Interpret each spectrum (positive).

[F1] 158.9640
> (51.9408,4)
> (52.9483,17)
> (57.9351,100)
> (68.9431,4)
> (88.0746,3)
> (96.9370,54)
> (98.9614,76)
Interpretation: Likely inorganic or metal-containing ion. Confidence 0.80.

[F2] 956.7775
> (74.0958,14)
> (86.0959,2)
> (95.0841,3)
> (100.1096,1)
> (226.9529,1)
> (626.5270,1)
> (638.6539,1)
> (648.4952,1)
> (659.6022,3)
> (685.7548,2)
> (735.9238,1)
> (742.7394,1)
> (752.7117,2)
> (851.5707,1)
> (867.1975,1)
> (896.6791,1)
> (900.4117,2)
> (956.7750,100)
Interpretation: By mass alone: 86.0959 C5H12N+, 74.0958 C4H12N+.

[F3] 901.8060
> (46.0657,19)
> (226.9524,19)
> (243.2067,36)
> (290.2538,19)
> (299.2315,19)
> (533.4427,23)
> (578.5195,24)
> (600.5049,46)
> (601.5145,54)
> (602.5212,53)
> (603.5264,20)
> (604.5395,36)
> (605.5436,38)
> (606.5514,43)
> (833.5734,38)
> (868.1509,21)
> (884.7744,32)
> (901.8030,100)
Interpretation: Precursor loses NH3 to 884.7744. By mass alone: 46.0657 C2H8N+.

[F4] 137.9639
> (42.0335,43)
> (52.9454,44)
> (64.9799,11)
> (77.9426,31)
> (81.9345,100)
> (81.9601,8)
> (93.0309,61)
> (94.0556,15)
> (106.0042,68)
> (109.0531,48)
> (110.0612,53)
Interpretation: Precursor loses C2H4O2 to 77.9426.

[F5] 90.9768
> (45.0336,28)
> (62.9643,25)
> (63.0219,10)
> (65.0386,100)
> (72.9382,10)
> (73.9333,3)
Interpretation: No confident match or formula.

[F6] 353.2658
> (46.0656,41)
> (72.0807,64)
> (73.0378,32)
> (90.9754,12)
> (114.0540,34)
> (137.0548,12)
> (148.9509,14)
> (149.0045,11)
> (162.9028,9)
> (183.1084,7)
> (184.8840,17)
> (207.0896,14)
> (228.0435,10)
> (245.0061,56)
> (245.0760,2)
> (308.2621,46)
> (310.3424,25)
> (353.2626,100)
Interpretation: By mass alone: 72.0807 C4H10N+, 46.0656 C2H8N+.

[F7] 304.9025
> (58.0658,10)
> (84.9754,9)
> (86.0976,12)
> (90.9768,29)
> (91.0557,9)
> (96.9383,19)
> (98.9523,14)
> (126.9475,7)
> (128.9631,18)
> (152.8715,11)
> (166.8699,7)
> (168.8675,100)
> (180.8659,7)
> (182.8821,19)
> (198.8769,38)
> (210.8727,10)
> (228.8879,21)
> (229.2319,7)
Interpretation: Likely inorganic or metal-containing ion. Confidence 0.80.

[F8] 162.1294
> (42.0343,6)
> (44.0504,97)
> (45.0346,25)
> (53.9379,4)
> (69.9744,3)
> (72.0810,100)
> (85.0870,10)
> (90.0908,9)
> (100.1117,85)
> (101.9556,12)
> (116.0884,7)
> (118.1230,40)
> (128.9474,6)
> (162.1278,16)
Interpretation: By mass alone: 100.1117 C6H14N+, 72.0810 C4H10N+, 44.0504 C2H6N+, 42.0343 C2H4N+.

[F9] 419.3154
> (41.0385,8) [C3H5+]
> (43.0545,11) [C3H7+]
> (57.0697,65) [C4H9+]
> (64.9776,9)
> (69.0687,6) [C5H9+]
> (71.0856,100) [C5H11+]
> (85.1012,17) [C6H13+]
> (90.9753,4)
> (126.9460,11)
> (149.0226,83) [C8H5O3+]
> (166.8812,5)
> (206.0577,8)
> (236.7959,7)
> (263.8826,7)
> (282.9016,7)
> (324.8083,8)
> (350.8956,8)
> (382.8238,5)
Interpretation: Tentatively Diisononyl phthalate, CC(C)CCCCCCOC(=O)c1ccccc1C(=O)OCCCCCCC(C)C or a related isomer (C26H42O4, [M+H]+). Confidence 0.67.
Candidates for C26H42O4 [M+H]+, with the chance of each: Diisononyl phthalate, CC(C)CCCCCCOC(=O)c1ccccc1C(=O)OCCCCCCC(C)C (0.67); Bis(3,5,5-trimethylhexyl) phthalate, CC(CCOC(=O)c1ccccc1C(=O)OCCC(C)CC(C)(C)C)CC(C)(C)C (0.08); other (0.25)

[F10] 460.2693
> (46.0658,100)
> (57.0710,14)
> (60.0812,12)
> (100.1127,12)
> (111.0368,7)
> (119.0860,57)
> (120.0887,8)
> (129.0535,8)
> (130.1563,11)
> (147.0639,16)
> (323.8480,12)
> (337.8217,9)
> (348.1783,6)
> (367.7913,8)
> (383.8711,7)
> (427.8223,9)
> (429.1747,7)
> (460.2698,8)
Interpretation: By mass alone: 119.0860 C9H11+, 100.1127 C6H14N+, 60.0812 C3H10N+, 57.0710 C4H9+, 46.0658 C2H8N+. Formula candidates: C26H38NO6+ (score 0.25, explains 53%).

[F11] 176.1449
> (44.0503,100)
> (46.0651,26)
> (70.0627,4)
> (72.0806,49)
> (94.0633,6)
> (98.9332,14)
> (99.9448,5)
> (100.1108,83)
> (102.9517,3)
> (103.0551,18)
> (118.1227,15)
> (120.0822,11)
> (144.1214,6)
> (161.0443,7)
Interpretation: Precursor loses C4H8 to 120.0822. By mass alone: 103.0551 C8H7+, 100.1108 C6H14N+, 72.0806 C4H10N+, 46.0651 C2H8N+, 44.0503 C2H6N+.

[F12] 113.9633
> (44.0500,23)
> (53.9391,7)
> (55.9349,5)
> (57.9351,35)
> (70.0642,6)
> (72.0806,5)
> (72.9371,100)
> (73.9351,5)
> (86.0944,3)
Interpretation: Likely inorganic or metal-containing ion. Confidence 0.80.

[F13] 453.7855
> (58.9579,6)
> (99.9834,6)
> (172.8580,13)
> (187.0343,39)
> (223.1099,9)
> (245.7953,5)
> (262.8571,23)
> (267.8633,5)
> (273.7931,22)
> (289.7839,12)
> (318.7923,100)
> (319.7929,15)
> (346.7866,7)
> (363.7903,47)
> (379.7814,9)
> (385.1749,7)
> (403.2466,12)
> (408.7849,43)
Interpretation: Likely inorganic or metal-containing ion. Confidence 0.80.

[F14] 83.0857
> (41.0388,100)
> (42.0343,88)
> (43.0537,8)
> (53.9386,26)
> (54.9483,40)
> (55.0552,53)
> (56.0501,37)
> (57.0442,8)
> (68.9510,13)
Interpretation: The ion is C6H11+. Much of the strong signal is not assigned to this ion.

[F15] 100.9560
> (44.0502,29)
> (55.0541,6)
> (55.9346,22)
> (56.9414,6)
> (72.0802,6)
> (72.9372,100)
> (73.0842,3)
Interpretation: Likely inorganic or metal-containing ion. Confidence 0.80.

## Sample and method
Organism: Homo sapiens
MS platform: 6545 Q-TOF LC/MS
Study design: The study tests how chromatographic conditions affect compound identification in untargeted metabolomics of human samples. HILIC and reversed-phase LC were compared while varying injection volume, sample dilution, gradient length and iterative acquisition.
Project: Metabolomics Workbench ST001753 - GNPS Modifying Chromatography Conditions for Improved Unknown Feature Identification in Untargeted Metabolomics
